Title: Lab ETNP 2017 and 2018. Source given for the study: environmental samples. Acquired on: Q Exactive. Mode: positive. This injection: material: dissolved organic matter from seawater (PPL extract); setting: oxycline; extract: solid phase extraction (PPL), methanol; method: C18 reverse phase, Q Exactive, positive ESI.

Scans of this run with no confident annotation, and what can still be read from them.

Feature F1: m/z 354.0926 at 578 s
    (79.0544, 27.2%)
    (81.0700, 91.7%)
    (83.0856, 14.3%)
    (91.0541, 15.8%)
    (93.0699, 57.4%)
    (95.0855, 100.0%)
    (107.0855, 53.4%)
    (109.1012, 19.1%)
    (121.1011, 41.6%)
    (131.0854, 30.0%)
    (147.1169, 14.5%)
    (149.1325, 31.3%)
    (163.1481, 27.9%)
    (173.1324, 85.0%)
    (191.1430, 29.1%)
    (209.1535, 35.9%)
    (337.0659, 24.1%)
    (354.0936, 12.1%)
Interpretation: Ranked ion formulas (unconfirmed): C17H21ClNO3S+, score 0.42. Precursor loses NH3 to 337.0659. Low-mass fragments fit 149.1325 C11H17+, 147.1169 C11H15+, 131.0854 C10H11+, 121.1011 C9H13+, 109.1012 C8H13+, 107.0855 C8H11+, 95.0855 C7H11+, 93.0699 C7H9+, 91.0541 C7H7+, 83.0856 C6H11+, 81.0700 C6H9+, 79.0544 C6H7+. Commonly read as 91.0541 (benzyl or tropylium), though other structures fit.

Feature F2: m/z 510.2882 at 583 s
    (124.1122, 100.0%) [C8H14N+]
    (412.3211, 45.1%) [C27H42NO2+ (loss of H2O4S)]
    (430.3318, 16.4%) [C27H44NO3+ (loss of SO3)]
Interpretation: Tentative composition C27H44NO6S+.

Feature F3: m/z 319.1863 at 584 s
    (81.0702, 11.8%) [C6H9+]
    (83.0493, 38.2%) [C5H7O+]
    (83.0854, 11.7%) [C6H11+]
    (84.0445, 81.0%) [C4H6NO+]
    (85.0649, 9.0%) [C5H9O+]
    (86.0601, 26.6%) [C4H8NO+]
    (97.1012, 7.1%) [C7H13+]
    (107.0855, 33.1%) [C8H11+]
    (112.0884, 6.9%)
    (115.0389, 13.4%) [C5H7O3+]
    (122.1091, 36.7%)
    (123.1169, 100.0%) [C9H15+ (loss of C5H12N2O6)]
    (124.0759, 7.0%) [C7H10NO+ (loss of C7H17NO5)]
    (125.0962, 58.2%) [C8H13O+ (loss of C6H14N2O5)]
    (139.1119, 7.0%) [C9H15O+ (loss of C5H12N2O5)]
    (140.1196, 12.8%)
    (170.1176, 26.8%) [C9H16NO2+ (loss of C5H11NO4)]
    (319.1881, 11.1%) [C14H27N2O6+ (precursor)]
Interpretation: Likely formula C14H23NO6 ([M+NH4]+, ion C14H27N2O6+). Class: Fatty Acyls. Another ion of the same compound would help confirm this.

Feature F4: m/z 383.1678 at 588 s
    (121.0624, 100.0%) [C6H10NaO+]
    (123.0417, 52.0%) [C5H8NaO2+]
    (135.0777, 28.0%) [C7H12NaO+]
    (137.0573, 51.7%) [C6H10NaO2+]
    (151.0734, 8.6%) [C7H12NaO2+]
    (164.0806, 22.1%)
    (166.9722, 4.3%)
    (178.0966, 6.5%)
    (179.0681, 10.7%) [C8H12NaO3+]
    (192.9154, 4.4%)
    (220.2695, 4.1%)
    (248.2808, 4.1%)
    (253.1043, 7.4%) [C11H18NaO5+ (loss of C6H10O3)]
    (269.3112, 3.8%)
    (346.3473, 4.1%)
    (365.2477, 6.8%)
    (383.1685, 11.6%) [C17H28NaO8+ (precursor)]
Interpretation: Tentative composition C17H28NaO8+. A better scan would help confirm this.

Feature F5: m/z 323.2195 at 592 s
    (95.0857, 7.8%) [C7H11+]
    (107.0471, 9.1%) [C5H8NaO+]
    (107.0854, 10.0%) [C8H11+]
    (109.1017, 7.9%) [C8H13+]
    (123.0420, 12.8%) [C5H8NaO2+]
    (125.0209, 15.4%) [C4H6NaO3+ (loss of C13H26O)]
    (135.1170, 7.8%) [C10H15+ (loss of C7H17NaO4)]
    (149.1331, 6.7%) [C11H17+ (loss of C6H15NaO4)]
    (151.1109, 8.4%) [C10H15O+ (loss of C7H17NaO3)]
    (177.1272, 15.3%) [C12H17O+ (loss of C5H15NaO3)]
    (207.1364, 27.4%) [C11H20NaO2+ (loss of C6H12O2)]
    (221.1518, 27.2%) [C12H22NaO2+ (loss of C5H10O2)]
    (235.1304, 7.1%) [C12H20NaO3+ (loss of C5H12O)]
    (249.1826, 100.0%) [C14H26NaO2+ (loss of C3H6O2)]
    (263.1978, 35.1%) [C15H28NaO2+ (loss of C2H4O2)]
    (265.1066, 9.7%)
    (305.2089, 37.5%) [C17H30NaO3+ (loss of H2O)]
    (323.2196, 50.9%) [C17H32NaO4+ (precursor)]
Interpretation: Tentative composition C17H32NaO4+.

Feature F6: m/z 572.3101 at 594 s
    (81.0701, 30.8%) [C6H9+]
    (83.0857, 22.9%) [C6H11+]
    (93.0699, 9.4%) [C7H9+]
    (95.0855, 23.1%) [C7H11+]
    (97.1012, 20.1%) [C7H13+]
    (107.0856, 13.0%) [C8H11+]
    (109.1014, 17.7%) [C8H13+]
    (121.1012, 45.3%) [C9H13+]
    (123.1170, 21.2%) [C9H15+]
    (135.1168, 41.1%) [C10H15+]
    (137.1323, 16.9%) [C10H17+]
    (149.1326, 20.5%) [C11H17+]
    (163.1486, 11.1%) [C12H19+]
    (219.2110, 65.9%) [C16H27+]
    (237.2215, 100.0%) [C16H29O+]
    (255.2322, 19.7%) [C16H31O2+]
    (311.2582, 95.1%) [C19H35O3+]
    (329.2691, 32.0%) [C19H37O4+]
Interpretation: Probably SQMG 16:1, C25H46O11S, as [M+NH4]+.

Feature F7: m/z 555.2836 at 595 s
    (81.0701, 41.0%) [C6H9+]
    (83.0857, 29.6%) [C6H11+]
    (93.0701, 16.1%) [C7H9+]
    (95.0855, 29.6%) [C7H11+]
    (97.0653, 10.0%) [C6H9O+]
    (97.1012, 22.3%) [C7H13+]
    (107.0861, 12.3%) [C8H11+]
    (109.1014, 20.7%) [C8H13+]
    (121.1011, 51.9%) [C9H13+]
    (123.1169, 23.9%) [C9H15+]
    (135.1168, 48.7%) [C10H15+]
    (137.1327, 18.0%) [C10H17+]
    (149.1324, 24.5%) [C11H17+]
    (219.2109, 79.3%) [C16H27+]
    (237.2215, 100.0%) [C16H29O+]
    (255.2321, 20.9%) [C16H31O2+]
    (311.2582, 96.8%) [C19H35O3+]
    (329.2697, 24.7%) [C19H37O4+]
Interpretation: Likely formula C25H46O11S ([M+H]+, ion C25H47O11S+). Class: Glycerolipids.

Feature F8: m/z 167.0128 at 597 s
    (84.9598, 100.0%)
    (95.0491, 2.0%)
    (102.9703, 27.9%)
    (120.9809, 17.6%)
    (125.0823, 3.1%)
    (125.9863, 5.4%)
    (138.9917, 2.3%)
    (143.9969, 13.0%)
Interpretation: Likely inorganic or metal-containing ion.

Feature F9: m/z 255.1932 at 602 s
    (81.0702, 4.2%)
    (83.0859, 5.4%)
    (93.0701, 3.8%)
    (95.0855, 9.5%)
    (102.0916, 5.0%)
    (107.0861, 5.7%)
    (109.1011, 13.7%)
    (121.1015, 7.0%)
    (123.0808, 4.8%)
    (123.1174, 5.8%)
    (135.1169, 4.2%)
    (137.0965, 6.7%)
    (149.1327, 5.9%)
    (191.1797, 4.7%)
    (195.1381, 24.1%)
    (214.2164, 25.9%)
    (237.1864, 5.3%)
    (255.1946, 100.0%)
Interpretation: Composition C13H28NaO3+; not identified further. Another ion of the same compound would help confirm this.

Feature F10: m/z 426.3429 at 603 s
    (85.1015, 17.8%) [C6H13+]
    (89.0598, 100.0%) [C4H9O2+]
    (92.0598, 4.2%)
    (96.9811, 3.7%)
    (117.0913, 4.4%) [C6H13O2+]
    (127.1486, 4.5%) [C9H19+]
    (130.0856, 3.9%)
    (133.0860, 46.3%) [C6H13O3+]
    (164.0220, 3.6%)
    (177.1128, 17.3%) [C8H17O4+]
    (215.2003, 7.8%) [C13H27O2+]
    (283.1761, 16.3%) [C12H27O7+ (loss of C9H21N)]
    (295.1677, 3.3%)
    (409.3162, 16.1%) [C21H45O7+ (loss of NH3)]
Interpretation: [M+NH4]+ of C21H44O7; best candidate, uncertain: CCCCCCCCCOCCOCCOCCOCCOCCOCCO. Class: Organooxygen compounds.
Ranked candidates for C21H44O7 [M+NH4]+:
- CCCCCCCCCOCCOCCOCCOCCOCCOCCO: 65%
- something else: 35%

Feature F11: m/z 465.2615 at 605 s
    (81.0701, 15.8%) [C6H9+]
    (83.0857, 11.1%) [C6H11+]
    (93.0700, 4.7%) [C7H9+]
    (95.0855, 12.9%) [C7H11+]
    (97.1013, 8.0%) [C7H13+]
    (98.9842, 17.1%) [H4O4P+]
    (107.0853, 3.9%)
    (109.1011, 6.2%) [C8H13+]
    (121.1013, 10.9%) [C9H13+]
    (123.1168, 4.8%) [C9H15+]
    (135.1167, 9.9%) [C10H15+]
    (137.0000, 5.7%) [C3H6O4P+]
    (149.1327, 4.0%)
    (155.0105, 50.0%) [C3H8O5P+]
    (219.2111, 4.2%) [C16H27+]
    (237.2209, 6.8%) [C16H29O+]
    (311.2583, 100.0%) [C19H35O3+ (loss of C3H7O5P)]
    (447.2508, 11.5%) [C22H40O7P+ (loss of H2O)]
Interpretation: Tentative composition C22H42O8P+.

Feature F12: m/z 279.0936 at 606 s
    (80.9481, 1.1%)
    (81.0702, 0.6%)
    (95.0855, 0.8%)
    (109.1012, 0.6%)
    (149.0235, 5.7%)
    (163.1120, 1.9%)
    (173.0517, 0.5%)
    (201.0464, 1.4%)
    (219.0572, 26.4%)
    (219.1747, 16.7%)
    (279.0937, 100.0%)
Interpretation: Composition C18H16OP+; not identified further.

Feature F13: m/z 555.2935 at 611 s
    (81.0337, 4.9%) [C5H5O+]
    (81.0701, 9.9%) [C6H9+]
    (83.0856, 7.8%) [C6H11+]
    (85.1013, 9.4%) [C6H13+]
    (95.0856, 15.1%) [C7H11+]
    (97.1014, 5.2%) [C7H13+]
    (98.9843, 31.7%) [H4O4P+]
    (109.0283, 5.7%) [C6H5O2+]
    (109.1012, 7.7%) [C8H13+]
    (123.1170, 4.1%) [C9H15+]
    (137.1327, 2.8%)
    (155.0105, 100.0%) [C3H8O5P+]
    (239.2369, 7.1%) [C16H31O+]
    (313.2740, 77.5%) [C19H37O3+]
    (317.0634, 5.0%) [C9H18O10P+]
    (393.2416, 4.2%) [C19H38O6P+ (loss of C6H10O5)]
    (401.2871, 2.9%)
    (514.1356, 4.9%)
Interpretation: Probably LPI 16:0, C25H49O12P, as [M+H-H2O]+.

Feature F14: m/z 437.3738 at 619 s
    (81.0701, 37.3%) [C6H9+]
    (93.0700, 19.7%) [C7H9+]
    (95.0856, 37.5%) [C7H11+]
    (105.0699, 13.0%) [C8H9+]
    (107.0856, 18.1%) [C8H11+]
    (109.1013, 21.9%) [C8H13+]
    (119.0856, 18.7%) [C9H11+]
    (121.1012, 23.6%) [C9H13+]
    (135.1167, 17.3%) [C10H15+]
    (145.1013, 21.5%) [C11H13+]
    (367.2999, 31.0%)
    (384.3262, 55.7%) [C26H42NO+ (loss of 2 H2O + NH3)]
    (385.3105, 100.0%)
    (402.3369, 89.4%) [C26H44NO2+ (loss of H2O + NH3)]
    (403.3211, 32.6%)
    (419.3640, 14.1%) [C26H47N2O2+ (loss of H2O)]
    (420.3474, 25.8%) [C26H46NO3+ (loss of NH3)]
    (437.3737, 34.4%) [C26H49N2O3+ (precursor)]
Interpretation: Tentative composition C26H49N2O3+. A better scan would help confirm this.

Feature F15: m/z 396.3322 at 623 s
    (83.0857, 2.8%)
    (85.1014, 22.3%) [C6H13+]
    (89.0598, 100.0%) [C4H9O2+]
    (99.1168, 3.3%)
    (107.0704, 2.5%)
    (117.0913, 2.8%)
    (133.0860, 53.7%) [C6H13O3+]
    (141.1637, 2.8%)
    (151.0970, 2.8%)
    (177.1127, 10.7%) [C8H17O4+]
    (185.1894, 3.3%)
    (195.1229, 2.9%)
    (229.2165, 6.5%)
    (239.1492, 27.3%) [C10H23O6+ (loss of C10H23N)]
    (313.8420, 2.4%)
    (335.2828, 2.6%)
    (355.1522, 11.1%)
    (379.3059, 33.0%) [C20H43O6+ (loss of NH3)]
Interpretation: Tentatively 2-[2-[2-[2-(2-decoxyethoxy)ethoxy]ethoxy]ethoxy]ethanol, CCCCCCCCCCOCCOCCOCCOCCOCCO or a related isomer (C20H42O6, [M+NH4]+). Class: Organooxygen compounds.
Ranked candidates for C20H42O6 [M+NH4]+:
- 2-[2-[2-[2-(2-decoxyethoxy)ethoxy]ethoxy]ethoxy]ethanol, CCCCCCCCCCOCCOCCOCCOCCOCCO: 51%
- CCCCC(C)CCCCOCCOCCOCCOCCOCCO: 6%
- CCCCCCC(C)CCOCCOCCOCCOCCOCCO: 5%
- CC(C)CCCCCCCOCCOCCOCCOCCOCCO: 4%
- CCCCCC(C)CCCOCCOCCOCCOCCOCCO: 4%
- something else: 30%

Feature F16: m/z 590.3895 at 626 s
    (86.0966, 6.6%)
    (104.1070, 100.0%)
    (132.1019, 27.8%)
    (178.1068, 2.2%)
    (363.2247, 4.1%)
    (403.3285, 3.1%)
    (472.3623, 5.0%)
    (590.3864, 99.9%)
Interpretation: Ranked ion formulas (unconfirmed): C30H56NO10+, score 0.67. If C30H56NO10+: main product ions: 472.3623 C26H50NO6+, 132.1019 C6H14NO2+, 104.1070 C5H14NO+, 86.0966 C5H12N+.

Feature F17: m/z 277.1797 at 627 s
    (179.1066, 12.0%) [C11H15O2+ (loss of C6H10O)]
    (235.1693, 100.0%) [C15H23O2+ (loss of C2H2O)]
    (277.1799, 82.8%) [C17H25O3+ (precursor)]
Interpretation: Likely formula C17H24O3 ([M+H]+, ion C17H25O3+).
Ranked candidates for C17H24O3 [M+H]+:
- (3,6-ditert-butyl-2-formylphenyl) acetate, CC(=O)Oc1c(C(C)(C)C)ccc(C(C)(C)C)c1C=O: 9%
- (2,6-ditert-butyl-4-formylphenyl) acetate, CC(=O)Oc1c(C(C)(C)C)cc(C=O)cc1C(C)(C)C: 4%
- CC(=O)OC=C1C=C(C(C)(C)C)C(=O)C(C(C)(C)C)=C1: 3%
- something else: 84%

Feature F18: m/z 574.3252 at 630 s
    (81.0700, 10.9%) [C6H9+]
    (83.0857, 9.4%) [C6H11+]
    (85.1013, 9.7%) [C6H13+]
    (95.0856, 17.8%) [C7H11+]
    (97.1012, 6.9%) [C7H13+]
    (109.1013, 12.3%) [C8H13+]
    (111.1172, 2.1%)
    (123.1167, 7.3%) [C9H15+]
    (137.1326, 3.1%)
    (151.1481, 2.0%)
    (191.0006, 2.4%)
    (239.2369, 22.1%) [C16H31O+]
    (257.2480, 4.3%) [C16H33O2+]
    (313.2738, 100.0%) [C19H37O3+]
    (331.2841, 11.1%) [C19H39O4+]
Interpretation: A weak lead: SQMG 16:0, C25H48O11S, [M+NH4]+.

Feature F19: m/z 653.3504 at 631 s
    (95.0856, 3.1%) [C7H11+]
    (97.1011, 11.9%) [C7H13+]
    (107.0856, 4.0%) [C8H11+]
    (125.0961, 18.3%) [C8H13O+]
    (153.0909, 3.1%) [C9H13O2+]
    (189.1121, 8.8%) [C9H17O4+]
    (203.1285, 3.6%) [C10H19O4+]
    (225.1101, 18.8%) [C10H18NaO4+]
    (227.1273, 17.2%) [C12H19O4+]
    (228.1312, 6.3%)
    (245.1388, 10.1%) [C12H21O5+]
    (246.1419, 7.6%)
    (285.2422, 14.9%) [C17H33O3+]
    (286.2454, 14.4%)
    (451.2306, 20.2%) [C22H36NaO8+]
    (456.3400, 12.9%)
    (465.2473, 19.1%)
    (653.3505, 100.0%) [C32H54NaO12+ (precursor)]
Interpretation: Likely formula C32H54O12 ([M+Na]+, ion C32H54NaO12+). A better scan would help confirm this.

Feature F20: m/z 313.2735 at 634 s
    (81.0311, 6.1%)
    (81.0701, 18.5%) [C6H9+]
    (83.0856, 14.9%) [C6H11+]
    (85.1013, 17.4%) [C6H13+]
    (89.0595, 3.9%)
    (91.0543, 30.2%) [C7H7+]
    (95.0856, 28.8%) [C7H11+]
    (97.1012, 8.1%) [C7H13+]
    (109.1013, 16.7%) [C8H13+]
    (123.0807, 3.5%) [C8H11O+ (loss of C11H26O2)]
    (123.1165, 7.5%) [C9H15+ (loss of C10H22O3)]
    (137.1325, 3.8%) [C10H17+ (loss of C9H20O3)]
    (149.0234, 13.5%)
    (181.0838, 3.4%)
    (239.2370, 3.8%) [C16H31O+ (loss of C3H6O2)]
    (253.1948, 5.6%)
    (257.2477, 4.8%) [C16H33O2+ (loss of C3H4O)]
    (313.2733, 100.0%) [C19H37O3+ (precursor)]
Interpretation: Probably MG 16:0, C19H38O4, as [M+H-H2O]+.

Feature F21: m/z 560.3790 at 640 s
    (85.1012, 14.6%) [C6H13+]
    (87.0441, 55.8%) [C4H7O2+]
    (89.0597, 15.7%) [C4H9O2+]
    (103.0389, 100.0%) [C4H7O3+]
    (121.0647, 20.3%) [C8H9O+]
    (131.0703, 32.5%) [C6H11O3+]
    (133.0859, 11.5%) [C6H13O3+]
    (135.0804, 11.3%) [C9H11O+]
    (147.0650, 11.8%) [C6H11O4+]
    (147.0803, 6.5%) [C10H11O+]
    (165.0909, 15.1%) [C10H13O2+]
    (175.0966, 15.8%) [C8H15O4+]
    (179.1065, 6.2%) [C11H15O2+]
    (209.1173, 6.8%) [C12H17O3+]
    (247.2057, 14.9%) [C17H27O+]
    (285.1695, 10.9%) [C15H25O5+]
    (291.2318, 19.7%) [C19H31O2+]
    (417.2120, 9.8%) [C20H33O9+ (loss of C9H21N)]
Interpretation: Tentatively CCCCCCCCCc1ccc(OCCOCCOCCOCCOCCOCCOCC(=O)O)cc1 or a related isomer (C29H50O9, [M+NH4]+).
Ranked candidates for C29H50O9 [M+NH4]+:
- CCCCCCCCCc1ccc(OCCOCCOCCOCCOCCOCCOCC(=O)O)cc1: 36%
- CCC(C)CCC(CC)c1ccc(OCCOCCOCCOCCOCCOCCOCC(=O)O)cc1: 8%
- something else: 56%

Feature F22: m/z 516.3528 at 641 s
    (85.1013, 19.8%) [C6H13+]
    (87.0441, 47.3%) [C4H7O2+]
    (89.0597, 19.0%)
    (103.0389, 100.0%) [C4H7O3+]
    (121.0648, 26.4%) [C8H9O+]
    (131.0703, 40.7%) [C6H11O3+]
    (133.0858, 14.4%)
    (135.0802, 23.6%) [C9H11O+]
    (147.0652, 10.3%) [C6H11O4+]
    (149.0963, 7.3%) [C10H13O+]
    (165.0911, 22.1%) [C10H13O2+]
    (179.1064, 15.1%) [C11H15O2+]
    (209.1179, 10.3%) [C12H17O3+]
    (221.1176, 12.4%) [C13H17O3+]
    (241.1433, 29.0%) [C13H21O4+]
    (247.2057, 14.4%) [C17H27O+]
    (291.2319, 18.9%) [C19H31O2+]
    (373.1853, 24.5%) [C18H29O8+ (loss of C9H21N)]
Interpretation: Tentatively CCCCCCCCCc1ccc(OCCOCCOCCOCCOCCOCC(=O)O)cc1 or a related isomer (C27H46O8, [M+NH4]+).
Ranked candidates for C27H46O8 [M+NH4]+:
- CCCCCCCCCc1ccc(OCCOCCOCCOCCOCCOCC(=O)O)cc1: 42%
- CCC(C)CCC(CC)c1ccc(OCCOCCOCCOCCOCCOCC(=O)O)cc1: 8%
- something else: 50%

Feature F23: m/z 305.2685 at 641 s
    (85.1012, 18.0%) [C6H13+]
    (89.0598, 100.0%)
    (95.0856, 14.9%) [C7H11+]
    (105.0700, 17.3%) [C8H9+]
    (109.1012, 46.7%) [C8H13+ (loss of C9H24O4)]
    (119.0855, 15.0%) [C9H11+ (loss of C8H26O4)]
    (123.1165, 18.4%) [C9H15+ (loss of C8H22O4)]
    (125.0959, 16.1%) [C8H13O+ (loss of C9H24O3)]
    (133.0858, 14.7%)
    (151.0965, 34.6%) [C6H15O4+ (loss of C11H22)]
    (157.1012, 40.6%)
    (161.1324, 23.9%) [C12H17+ (loss of C5H20O4)]
    (171.1169, 17.2%)
    (175.1482, 16.8%)
    (199.1481, 19.6%)
    (217.1589, 57.0%)
    (269.2267, 25.2%)
    (287.2369, 71.1%)
Interpretation: Tentatively 2-[2-(2-undecoxyethoxy)ethoxy]ethanol, CCCCCCCCCCCOCCOCCOCCO or a related isomer (C17H36O4, [M+H]+). Class: Organooxygen compounds.
Ranked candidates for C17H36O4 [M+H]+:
- 2-[2-(2-undecoxyethoxy)ethoxy]ethanol, CCCCCCCCCCCOCCOCCOCCO: 57%
- 2-[2-[2-(8-methyldecoxy)ethoxy]ethoxy]ethanol, CCC(C)CCCCCCCOCCOCCOCCO: 4%
- something else: 39%

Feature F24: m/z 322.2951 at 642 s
    (83.0858, 2.6%)
    (85.1013, 16.5%) [C6H13+]
    (89.0597, 100.0%)
    (95.0854, 2.6%)
    (97.0646, 2.3%)
    (97.1012, 4.0%)
    (107.0703, 8.5%) [C4H11O3+]
    (109.1010, 2.1%)
    (111.0802, 2.9%)
    (130.0869, 2.4%)
    (133.0859, 28.9%)
    (151.0965, 78.2%) [C6H15O4+ (loss of C11H25N)]
    (155.1798, 2.5%)
    (228.7824, 2.1%)
    (280.2587, 2.6%)
    (287.2373, 7.4%)
    (299.0622, 6.0%)
    (305.2714, 12.1%)
Interpretation: Tentatively 2-[2-(2-undecoxyethoxy)ethoxy]ethanol, CCCCCCCCCCCOCCOCCOCCO or a related isomer (C17H36O4, [M+NH4]+). Class: Organooxygen compounds.
Ranked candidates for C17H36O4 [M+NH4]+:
- 2-[2-(2-undecoxyethoxy)ethoxy]ethanol, CCCCCCCCCCCOCCOCCOCCO: 69%
- 2-[2-[2-(9-methyldecoxy)ethoxy]ethoxy]ethanol, CC(C)CCCCCCCCOCCOCCOCCO: 7%
- something else: 24%

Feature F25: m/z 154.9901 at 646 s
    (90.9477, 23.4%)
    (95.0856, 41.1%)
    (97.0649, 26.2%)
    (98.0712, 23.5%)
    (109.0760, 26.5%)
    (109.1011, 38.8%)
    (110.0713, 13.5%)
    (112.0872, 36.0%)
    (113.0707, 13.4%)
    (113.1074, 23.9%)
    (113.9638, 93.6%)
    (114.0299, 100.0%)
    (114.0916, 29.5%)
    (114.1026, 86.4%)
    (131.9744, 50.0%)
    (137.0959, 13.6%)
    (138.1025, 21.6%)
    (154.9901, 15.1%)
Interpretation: Unknown.
